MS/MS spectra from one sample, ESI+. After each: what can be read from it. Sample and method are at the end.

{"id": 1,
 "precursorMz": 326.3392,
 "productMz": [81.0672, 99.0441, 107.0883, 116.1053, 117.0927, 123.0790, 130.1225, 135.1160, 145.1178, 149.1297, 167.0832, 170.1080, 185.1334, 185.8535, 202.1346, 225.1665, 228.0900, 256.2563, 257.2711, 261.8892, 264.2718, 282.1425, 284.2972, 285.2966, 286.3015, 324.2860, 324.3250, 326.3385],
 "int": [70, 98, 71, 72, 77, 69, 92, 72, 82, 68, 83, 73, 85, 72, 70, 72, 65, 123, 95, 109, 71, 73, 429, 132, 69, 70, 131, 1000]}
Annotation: Ion formula probably C21H44NO+. A better scan would help confirm this. Elutes at 9.4 min.

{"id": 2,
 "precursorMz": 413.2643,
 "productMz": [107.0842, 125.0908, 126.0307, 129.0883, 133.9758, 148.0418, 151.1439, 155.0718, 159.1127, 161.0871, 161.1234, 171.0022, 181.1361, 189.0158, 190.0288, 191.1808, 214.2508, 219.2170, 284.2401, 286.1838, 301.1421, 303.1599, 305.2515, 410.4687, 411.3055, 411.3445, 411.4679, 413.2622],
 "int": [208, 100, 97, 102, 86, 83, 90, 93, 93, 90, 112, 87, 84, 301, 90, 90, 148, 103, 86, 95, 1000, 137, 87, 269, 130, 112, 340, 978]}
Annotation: Composition C24H38NaO4+; not identified further. A better scan would help confirm this. Elutes at 9.4 min.

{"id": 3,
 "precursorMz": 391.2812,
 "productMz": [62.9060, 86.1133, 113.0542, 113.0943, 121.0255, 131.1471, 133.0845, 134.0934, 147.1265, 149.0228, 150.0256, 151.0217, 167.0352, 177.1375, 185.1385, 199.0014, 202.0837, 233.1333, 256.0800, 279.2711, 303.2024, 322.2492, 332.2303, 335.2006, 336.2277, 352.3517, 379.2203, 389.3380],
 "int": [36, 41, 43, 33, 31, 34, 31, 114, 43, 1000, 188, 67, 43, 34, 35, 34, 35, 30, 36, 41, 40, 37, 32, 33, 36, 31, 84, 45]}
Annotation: C24H39O4+; most likely C24H38O4 as [M+H]+. No structure assigned. Class: Benzene and substituted derivatives. Confidence 0.86. Elutes at 9.5 min.
Possible structures for C24H38O4 [M+H]+ (probability): Dioctyl Phthalate, CCCCCCCCOC(=O)c1ccccc1C(=O)OCCCCCCCC, p=0.05 | 2-hexadecoxycarbonylbenzoic acid, CCCCCCCCCCCCCCCCOC(=O)c1ccccc1C(=O)O, p=0.05 | 2-O-pentan-2-yl 1-O-undecyl benzene-1,2-dicarboxylate, CCCCCCCCCCCOC(=O)c1ccccc1C(=O)OC(C)CCC, p=0.03 | not listed, p=0.87
Peaks: 149.0228 C8H5O3+ | 167.0352 C8H7O4+ | 279.2711 C19H35O+ (C5H4O3 lost)

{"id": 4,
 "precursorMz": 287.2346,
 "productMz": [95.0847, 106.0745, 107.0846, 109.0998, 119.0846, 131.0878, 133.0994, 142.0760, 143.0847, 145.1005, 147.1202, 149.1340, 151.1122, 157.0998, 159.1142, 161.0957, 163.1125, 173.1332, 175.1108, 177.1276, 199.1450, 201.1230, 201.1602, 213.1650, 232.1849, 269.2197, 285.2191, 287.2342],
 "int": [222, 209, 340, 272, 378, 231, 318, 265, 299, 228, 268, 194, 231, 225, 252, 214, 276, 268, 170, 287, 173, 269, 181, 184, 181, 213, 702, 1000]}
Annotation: Ion formula probably C20H31O+. Confidence 0.86. Elutes at 9.6 min.
Peaks: 95.0847 C7H11+ (C13H20O lost) | 107.0846 C8H11+ (C12H20O lost) | 109.0998 C8H13+ (C12H18O lost) | 119.0846 C9H11+ (C11H20O lost) | 133.0994 C10H13+ (C10H18O lost) | 143.0847 C11H11+ (C9H20O lost) | 145.1005 C11H13+ (C9H18O lost) | 149.1340 C11H17+ (C9H14O lost) | 151.1122 C10H15O+ (C10H16 lost) | 157.0998 C12H13+ (C8H18O lost) | 161.0957 C11H13O+ (C9H18 lost) | 163.1125 C11H15O+ (C9H16 lost) | 173.1332 C13H17+ (C7H14O lost) | 175.1108 C12H15O+ (C8H16 lost) | 177.1276 C12H17O+ (C8H14 lost) | 213.1650 C16H21+ (C4H10O lost) | 287.2342 C20H31O+ precursor

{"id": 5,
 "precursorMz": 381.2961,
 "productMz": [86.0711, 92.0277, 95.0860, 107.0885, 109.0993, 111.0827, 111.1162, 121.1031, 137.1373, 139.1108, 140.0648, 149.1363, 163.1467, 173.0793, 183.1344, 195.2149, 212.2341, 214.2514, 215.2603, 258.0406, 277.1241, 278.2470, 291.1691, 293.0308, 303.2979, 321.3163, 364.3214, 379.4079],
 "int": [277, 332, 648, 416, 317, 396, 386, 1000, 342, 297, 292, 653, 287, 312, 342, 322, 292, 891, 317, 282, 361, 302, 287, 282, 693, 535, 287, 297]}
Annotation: Low-mass fragments fit 121.1031 C9H13+, 111.1162 C8H15+. Elutes at 8.8 min.

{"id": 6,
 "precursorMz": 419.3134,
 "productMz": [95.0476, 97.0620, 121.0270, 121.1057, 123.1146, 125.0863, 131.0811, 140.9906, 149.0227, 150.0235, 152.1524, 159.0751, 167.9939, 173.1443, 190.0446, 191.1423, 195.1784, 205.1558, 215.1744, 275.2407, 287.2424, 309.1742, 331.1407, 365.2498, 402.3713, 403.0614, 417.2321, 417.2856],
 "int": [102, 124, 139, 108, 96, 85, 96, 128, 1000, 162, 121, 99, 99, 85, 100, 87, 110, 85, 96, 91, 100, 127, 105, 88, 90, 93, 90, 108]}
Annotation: Ion formula probably C26H43O4+. A better scan would help confirm this. Elutes at 9.8 min.

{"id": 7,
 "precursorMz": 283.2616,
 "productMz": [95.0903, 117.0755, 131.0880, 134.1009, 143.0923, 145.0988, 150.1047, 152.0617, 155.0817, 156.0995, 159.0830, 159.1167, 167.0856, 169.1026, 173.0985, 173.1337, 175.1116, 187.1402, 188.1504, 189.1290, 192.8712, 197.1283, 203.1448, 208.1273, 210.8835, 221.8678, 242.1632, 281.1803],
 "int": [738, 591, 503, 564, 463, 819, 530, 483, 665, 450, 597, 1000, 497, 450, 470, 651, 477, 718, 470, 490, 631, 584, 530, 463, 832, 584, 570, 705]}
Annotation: Ion formula probably C18H35O2+. A better scan would help confirm this. Much of the strong signal is not assigned to this ion. Elutes at 9.5 min.

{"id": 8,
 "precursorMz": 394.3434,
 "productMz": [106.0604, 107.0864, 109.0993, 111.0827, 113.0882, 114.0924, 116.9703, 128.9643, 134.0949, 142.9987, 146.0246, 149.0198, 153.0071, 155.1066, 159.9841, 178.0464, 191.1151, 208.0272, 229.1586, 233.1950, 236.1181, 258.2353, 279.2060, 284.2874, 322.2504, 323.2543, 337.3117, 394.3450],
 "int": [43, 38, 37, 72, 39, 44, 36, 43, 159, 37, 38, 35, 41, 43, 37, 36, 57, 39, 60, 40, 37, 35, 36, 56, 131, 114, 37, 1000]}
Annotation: Ion formula probably C28H44N+. A better scan would help confirm this. Elutes at 9.1 min.

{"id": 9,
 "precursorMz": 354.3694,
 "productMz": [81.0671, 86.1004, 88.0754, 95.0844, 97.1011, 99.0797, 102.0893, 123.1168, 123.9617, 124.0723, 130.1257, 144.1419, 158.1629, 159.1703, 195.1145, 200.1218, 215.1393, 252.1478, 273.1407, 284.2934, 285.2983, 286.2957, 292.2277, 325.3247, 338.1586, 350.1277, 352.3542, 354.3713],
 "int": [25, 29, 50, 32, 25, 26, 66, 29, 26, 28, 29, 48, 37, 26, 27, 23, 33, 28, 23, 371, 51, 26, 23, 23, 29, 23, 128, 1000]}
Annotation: C23H48NO+; most likely C23H47NO as [M+H]+. No structure assigned. A better scan would help confirm this. Confidence 0.86. Elutes at 9.8 min.
Possible structures for C23H47NO [M+H]+ (probability): amylamine-C18:0, CCCCCCCCCCCCCCCCCC(=O)NCCCCC, p=0.11 | N-(3-methylbutyl)octadecanamide, CCCCCCCCCCCCCCCCCC(=O)NCCC(C)C, p=0.10 | not listed, p=0.79
Peaks: 88.0754 C4H10NO+ | 95.0844 C7H11+ | 97.1011 C7H13+ | 99.0797 C6H11O+ | 123.1168 C9H15+ | 284.2934 C18H38NO+ (C5H10 lost) | 354.3713 C23H48NO+ precursor

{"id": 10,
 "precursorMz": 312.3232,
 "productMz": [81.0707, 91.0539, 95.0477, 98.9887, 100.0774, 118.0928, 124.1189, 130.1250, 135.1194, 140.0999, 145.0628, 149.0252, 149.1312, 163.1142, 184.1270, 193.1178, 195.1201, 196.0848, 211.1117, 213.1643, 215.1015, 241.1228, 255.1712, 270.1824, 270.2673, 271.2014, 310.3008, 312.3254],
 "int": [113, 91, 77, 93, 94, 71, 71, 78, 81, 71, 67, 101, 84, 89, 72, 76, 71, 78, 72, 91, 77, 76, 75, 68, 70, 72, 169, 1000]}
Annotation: Ion formula probably C20H42NO+. A better scan would help confirm this. Elutes at 9.7 min.

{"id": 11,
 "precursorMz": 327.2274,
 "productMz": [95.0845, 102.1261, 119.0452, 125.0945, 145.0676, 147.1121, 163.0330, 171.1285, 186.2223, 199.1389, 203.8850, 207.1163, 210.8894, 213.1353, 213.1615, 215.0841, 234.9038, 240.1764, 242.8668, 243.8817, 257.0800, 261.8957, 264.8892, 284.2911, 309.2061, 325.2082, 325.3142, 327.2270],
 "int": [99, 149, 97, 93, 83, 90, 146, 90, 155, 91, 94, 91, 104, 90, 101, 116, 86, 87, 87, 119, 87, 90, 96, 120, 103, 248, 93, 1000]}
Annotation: Ion formula probably C20H32NaO2+. This ion alone may not settle the call. Elutes at 10.1 min.

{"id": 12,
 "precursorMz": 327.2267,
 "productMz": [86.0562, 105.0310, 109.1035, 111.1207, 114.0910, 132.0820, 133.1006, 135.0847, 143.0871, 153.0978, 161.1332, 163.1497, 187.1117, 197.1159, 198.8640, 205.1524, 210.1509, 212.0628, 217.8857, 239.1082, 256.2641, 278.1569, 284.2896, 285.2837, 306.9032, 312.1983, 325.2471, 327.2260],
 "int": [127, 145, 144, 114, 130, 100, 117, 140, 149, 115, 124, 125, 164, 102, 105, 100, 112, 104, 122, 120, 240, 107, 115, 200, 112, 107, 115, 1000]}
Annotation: Ion formula probably C20H32NaO2+. This ion alone may not settle the call. Elutes at 9.6 min.

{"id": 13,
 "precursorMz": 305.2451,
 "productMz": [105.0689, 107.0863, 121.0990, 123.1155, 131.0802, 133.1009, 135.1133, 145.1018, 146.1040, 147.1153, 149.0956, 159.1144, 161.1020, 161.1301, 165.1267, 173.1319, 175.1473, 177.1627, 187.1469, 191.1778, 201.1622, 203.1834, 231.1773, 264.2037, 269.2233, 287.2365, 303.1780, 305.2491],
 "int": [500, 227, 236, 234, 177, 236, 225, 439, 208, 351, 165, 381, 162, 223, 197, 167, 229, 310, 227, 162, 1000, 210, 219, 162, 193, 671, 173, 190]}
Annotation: Ion formula probably C20H33O2+. Confidence 0.90. Elutes at 9.3 min.
Peaks: 105.0689 C8H9+ | 107.0863 C8H11+ (C12H22O2 lost) | 123.1155 C9H15+ (C11H18O2 lost) | 133.1009 C10H13+ (C10H20O2 lost) | 145.1018 C11H13+ (C9H20O2 lost) | 147.1153 C11H15+ (C9H18O2 lost) | 149.0956 C10H13O+ (C10H20O lost) | 165.1267 C11H17O+ (C9H16O lost) | 173.1319 C13H17+ (C7H16O2 lost) | 175.1473 C13H19+ (C7H14O2 lost) | 177.1627 C13H21+ (C7H12O2 lost) | 187.1469 C14H19+ (C6H14O2 lost) | 191.1778 C14H23+ (C6H10O2 lost) | 201.1622 C15H21+ (C5H12O2 lost) | 231.1773 C16H23O+ (C4H10O lost) | 287.2365 C20H31O+ (H2O lost) | 305.2491 C20H33O2+ precursor

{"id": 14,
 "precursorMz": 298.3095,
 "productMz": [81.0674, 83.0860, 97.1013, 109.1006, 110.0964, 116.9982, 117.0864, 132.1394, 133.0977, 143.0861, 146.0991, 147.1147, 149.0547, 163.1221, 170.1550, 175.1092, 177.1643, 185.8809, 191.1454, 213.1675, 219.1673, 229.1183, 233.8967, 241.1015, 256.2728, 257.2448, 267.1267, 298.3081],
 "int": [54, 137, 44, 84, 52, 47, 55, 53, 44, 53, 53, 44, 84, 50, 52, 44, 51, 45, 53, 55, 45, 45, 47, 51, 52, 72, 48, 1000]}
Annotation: Ion formula probably C19H40NO+. A better scan would help confirm this. Elutes at 9.0 min.

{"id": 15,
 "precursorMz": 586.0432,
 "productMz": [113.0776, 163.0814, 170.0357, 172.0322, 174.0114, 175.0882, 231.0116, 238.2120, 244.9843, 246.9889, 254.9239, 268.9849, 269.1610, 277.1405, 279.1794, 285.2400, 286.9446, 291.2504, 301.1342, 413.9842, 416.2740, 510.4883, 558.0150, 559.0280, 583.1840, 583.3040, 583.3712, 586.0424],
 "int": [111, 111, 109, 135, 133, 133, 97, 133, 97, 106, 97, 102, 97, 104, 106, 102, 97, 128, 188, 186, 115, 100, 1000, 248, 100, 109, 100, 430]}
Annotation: Neutral losses: HCN to 559.0280, C2H4 to 558.0150. Elutes at 9.1 min.

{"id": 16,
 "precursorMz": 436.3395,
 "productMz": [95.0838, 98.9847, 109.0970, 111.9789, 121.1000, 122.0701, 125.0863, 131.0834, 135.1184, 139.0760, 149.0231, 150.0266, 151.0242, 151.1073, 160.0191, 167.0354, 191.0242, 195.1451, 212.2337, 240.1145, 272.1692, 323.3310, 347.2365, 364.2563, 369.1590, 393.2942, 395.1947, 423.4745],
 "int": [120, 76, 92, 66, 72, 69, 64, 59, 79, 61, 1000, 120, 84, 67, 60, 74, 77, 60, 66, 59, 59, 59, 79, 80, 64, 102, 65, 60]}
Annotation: Ion formula probably C26H46NO4+. A better scan would help confirm this. Confidence 0.83. Elutes at 9.4 min.
Possible structures for C26H42O4 [M+NH4]+ (probability): Diisononyl phthalate, CC(C)CCCCCCOC(=O)c1ccccc1C(=O)OCCCCCCC(C)C, p=0.17 | Dinonyl phthalate, CCCCCCCCCOC(=O)c1ccccc1C(=O)OCCCCCCCCC, p=0.06 | Octyl decyl phthalate, CCCCCCCCCCOC(=O)c1ccccc1C(=O)OCCCCCCCC, p=0.05 | not listed, p=0.72
Peaks: 95.0838 C7H11+ | 121.1000 C9H13+ | 135.1184 C10H15+ | 139.0760 C8H11O2+ | 149.0231 C8H5O3+ | 167.0354 C8H7O4+ | 323.3310 C22H43O+ (C4H3NO3 lost)

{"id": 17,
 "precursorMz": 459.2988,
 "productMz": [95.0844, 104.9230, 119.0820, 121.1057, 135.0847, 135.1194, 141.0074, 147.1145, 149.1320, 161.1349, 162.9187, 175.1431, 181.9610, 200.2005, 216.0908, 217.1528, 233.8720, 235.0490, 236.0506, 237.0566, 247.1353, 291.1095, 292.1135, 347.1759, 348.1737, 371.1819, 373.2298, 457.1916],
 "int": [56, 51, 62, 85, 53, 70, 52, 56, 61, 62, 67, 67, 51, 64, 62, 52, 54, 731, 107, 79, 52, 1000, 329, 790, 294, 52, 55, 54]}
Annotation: Composition C28H44O3P+; not identified further. A better scan would help confirm this. Much of the strong signal is not assigned to this ion. Elutes at 9.5 min.

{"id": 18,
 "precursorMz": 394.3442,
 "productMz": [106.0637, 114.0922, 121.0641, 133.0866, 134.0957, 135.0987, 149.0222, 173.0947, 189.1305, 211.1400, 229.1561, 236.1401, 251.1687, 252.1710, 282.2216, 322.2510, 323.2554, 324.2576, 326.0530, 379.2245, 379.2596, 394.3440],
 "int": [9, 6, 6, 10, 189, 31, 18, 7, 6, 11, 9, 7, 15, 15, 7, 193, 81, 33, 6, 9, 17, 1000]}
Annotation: [M+H]+ of C28H43N; a weak lead is DODPA, CC(C)(C)CC(C)(C)c1ccc(Nc2ccc(C(C)(C)CC(C)(C)C)cc2)cc1 or something close to it. A better scan would help confirm this. Confidence 0.67. Elutes at 9.9 min.
Possible structures for C28H43N [M+H]+ (probability): DODPA, CC(C)(C)CC(C)(C)c1ccc(Nc2ccc(C(C)(C)CC(C)(C)C)cc2)cc1, p=0.35 | not listed, p=0.65
Peaks: 106.0637 C7H8N+ | 134.0957 C9H12N+ | 322.2510 C23H32N+ (C5H12 lost) | 394.3440 C28H44N+ precursor

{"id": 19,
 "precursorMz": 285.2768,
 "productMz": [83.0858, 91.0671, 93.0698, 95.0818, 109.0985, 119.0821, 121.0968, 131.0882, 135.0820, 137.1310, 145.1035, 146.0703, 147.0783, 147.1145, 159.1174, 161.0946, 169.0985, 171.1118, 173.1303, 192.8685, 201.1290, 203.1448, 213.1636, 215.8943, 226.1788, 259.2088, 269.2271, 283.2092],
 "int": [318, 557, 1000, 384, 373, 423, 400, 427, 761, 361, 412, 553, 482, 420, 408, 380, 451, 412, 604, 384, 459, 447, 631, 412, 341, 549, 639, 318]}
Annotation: Ion formula probably C18H37O2+. A better scan would help confirm this. Much of the strong signal is not assigned to this ion. Elutes at 9.2 min.

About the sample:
Instrument: maXis
Sample metadata: run type: blank
Study: Cave Bacteria Metabolic Profiling
